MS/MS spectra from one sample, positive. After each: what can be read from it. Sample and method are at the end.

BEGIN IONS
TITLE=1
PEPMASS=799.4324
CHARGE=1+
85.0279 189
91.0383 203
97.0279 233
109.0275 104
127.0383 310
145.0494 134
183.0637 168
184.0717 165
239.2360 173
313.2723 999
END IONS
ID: Small ions: 145.0494 C6H9O4+, 127.0383 C6H7O3+, 109.0275 C6H5O2+, 97.0279 C5H5O2+, 91.0383 C3H7O3+, 85.0279 C4H5O2+. Retention time: 8.8 min.

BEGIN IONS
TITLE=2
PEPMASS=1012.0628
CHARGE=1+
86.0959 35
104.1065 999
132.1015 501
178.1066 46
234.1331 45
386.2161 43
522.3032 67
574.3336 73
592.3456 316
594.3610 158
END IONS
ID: Small ions: 132.1015 C6H14NO2+, 104.1065 C5H14NO+. Retention time: 8.3 min.

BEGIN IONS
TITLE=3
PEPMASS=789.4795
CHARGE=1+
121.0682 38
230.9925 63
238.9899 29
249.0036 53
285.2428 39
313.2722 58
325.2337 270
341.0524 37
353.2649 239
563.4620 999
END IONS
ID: Tentatively the lipid SQDG 30:0 (C39H74O12S, [M+Na]+). Confidence 0.54. Retention time: 11.2 min.
Assigned peaks: 230.9925: C6H8NaO6S+; 249.0036: C6H10NaO7S+; 313.2722: C19H37O3+; 325.2337: C17H34NaO4+; 353.2649: C19H38NaO4+; 563.4620: C33H64NaO5+

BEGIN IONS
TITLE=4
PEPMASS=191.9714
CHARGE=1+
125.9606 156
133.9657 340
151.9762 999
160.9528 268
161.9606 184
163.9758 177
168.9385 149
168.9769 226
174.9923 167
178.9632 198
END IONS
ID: Reads as inorganic or metal-containing ion. Confidence 0.80. Retention time: 14.2 min.

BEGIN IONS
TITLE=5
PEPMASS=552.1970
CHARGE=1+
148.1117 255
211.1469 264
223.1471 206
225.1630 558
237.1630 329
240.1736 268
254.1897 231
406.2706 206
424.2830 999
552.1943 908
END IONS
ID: Small ions: 148.1117 C10H14N+. Retention time: 7.4 min.

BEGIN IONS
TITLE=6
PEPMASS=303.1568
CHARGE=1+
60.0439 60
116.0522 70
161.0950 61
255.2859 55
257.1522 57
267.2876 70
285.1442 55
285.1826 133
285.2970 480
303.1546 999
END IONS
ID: Best ion formula, uncertain: C16H24NaO4+. This ion alone may not settle the call. Retention time: 8.7 min.

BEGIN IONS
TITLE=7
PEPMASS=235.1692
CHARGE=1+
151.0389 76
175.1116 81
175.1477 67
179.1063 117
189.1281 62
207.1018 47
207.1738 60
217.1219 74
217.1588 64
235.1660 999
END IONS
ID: The ion is C15H23O2+. Retention time: 8.8 min.

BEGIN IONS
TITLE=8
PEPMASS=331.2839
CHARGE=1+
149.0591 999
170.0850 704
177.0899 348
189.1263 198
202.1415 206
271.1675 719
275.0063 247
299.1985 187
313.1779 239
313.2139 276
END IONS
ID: Best ion formula, uncertain: C19H39O4+. This ion alone may not settle the call. Retention time: 9.7 min.

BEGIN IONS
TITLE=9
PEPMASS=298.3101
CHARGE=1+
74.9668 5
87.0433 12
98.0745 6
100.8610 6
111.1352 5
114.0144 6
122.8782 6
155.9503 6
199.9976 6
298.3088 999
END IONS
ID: Best ion formula, uncertain: C19H40NO+. Retention time: 11.1 min.

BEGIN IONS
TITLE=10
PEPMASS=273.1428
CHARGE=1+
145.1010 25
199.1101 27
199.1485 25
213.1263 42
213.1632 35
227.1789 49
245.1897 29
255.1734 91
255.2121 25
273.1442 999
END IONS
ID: Small ions: 145.1010 C11H13+. Retention time: 9.7 min.

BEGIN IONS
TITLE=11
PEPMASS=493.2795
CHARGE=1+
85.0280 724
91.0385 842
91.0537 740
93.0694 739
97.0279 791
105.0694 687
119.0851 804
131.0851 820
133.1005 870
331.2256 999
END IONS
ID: Precursor loses C6H10O5 to 331.2256. Candidate ion formulas, none certain: C27H41O8+ (score 0.89, explains 100%). Assuming C27H41O8+: main product ions: 331.2256 C21H31O3+, 133.1005 C10H13+, 131.0851 C10H11+, 119.0851 C9H11+, 105.0694 C8H9+, 97.0279 C5H5O2+, 93.0694 C7H9+, 91.0537 C7H7+, 91.0385 C3H7O3+, 85.0280 C4H5O2+. Retention time: 8.0 min.

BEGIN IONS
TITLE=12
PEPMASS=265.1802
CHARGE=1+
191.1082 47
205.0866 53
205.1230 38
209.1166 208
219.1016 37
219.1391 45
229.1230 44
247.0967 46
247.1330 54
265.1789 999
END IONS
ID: Best ion formula, uncertain: C16H25O3+. A better scan would help confirm this. Retention time: 16.0 min.

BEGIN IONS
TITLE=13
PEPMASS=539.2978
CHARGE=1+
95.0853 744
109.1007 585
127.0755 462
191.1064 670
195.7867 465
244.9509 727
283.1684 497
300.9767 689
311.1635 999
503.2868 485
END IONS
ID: The ion is C30H44NaO7+. This ion alone may not settle the call. Retention time: 10.5 min.

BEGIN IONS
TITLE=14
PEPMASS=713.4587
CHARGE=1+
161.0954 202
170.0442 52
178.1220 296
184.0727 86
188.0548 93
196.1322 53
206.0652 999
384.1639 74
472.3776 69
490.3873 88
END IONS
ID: Best ion formula, uncertain: C37H65N2O11+. Confidence 0.79. Retention time: 9.4 min.
Assigned peaks: 161.0954: C11H13O+; 170.0442: C7H8NO4+; 178.1220: C11H16NO+; 188.0548: C7H10NO5+; 196.1322: C11H18NO2+; 206.0652: C7H12NO6+; 384.1639: C18H26NO8+; 472.3776: C30H50NO3+; 490.3873: C30H52NO4+

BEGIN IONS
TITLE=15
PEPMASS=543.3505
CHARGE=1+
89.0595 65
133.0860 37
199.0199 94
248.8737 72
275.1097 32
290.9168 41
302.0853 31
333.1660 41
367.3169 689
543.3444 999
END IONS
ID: Precursor loses C6H8O6 to 367.3169. Small ions: 89.0595 C4H9O2+. Retention time: 10.6 min.

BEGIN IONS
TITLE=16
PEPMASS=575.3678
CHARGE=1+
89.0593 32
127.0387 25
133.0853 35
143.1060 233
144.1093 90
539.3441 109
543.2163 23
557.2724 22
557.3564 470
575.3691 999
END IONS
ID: Likely formula C32H50N2O7 ([M+H]+, ion C32H51N2O7+). A better scan would help confirm this. Confidence 0.73. Retention time: 7.0 min.
Assigned peaks: 127.0387: C6H7O3+; 143.1060: C8H15O2+; 539.3441: C32H47N2O5+ (loss of 2 H2O); 557.3564: C32H49N2O6+ (loss of H2O); 575.3691: precursor

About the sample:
Source given for the study: environmental samples
Mass spectrometer: LTQ Orbitrap Elite
Study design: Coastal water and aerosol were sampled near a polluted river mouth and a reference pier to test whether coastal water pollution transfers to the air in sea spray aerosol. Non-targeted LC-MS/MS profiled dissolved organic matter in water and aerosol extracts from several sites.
Latitude and longitude as deposited: 32.87 N, 117.26 W
Method: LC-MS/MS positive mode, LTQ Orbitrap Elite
Material: seawater or river water
Setting: pier ocean water
Extract: PPL solid-phase extraction
Study: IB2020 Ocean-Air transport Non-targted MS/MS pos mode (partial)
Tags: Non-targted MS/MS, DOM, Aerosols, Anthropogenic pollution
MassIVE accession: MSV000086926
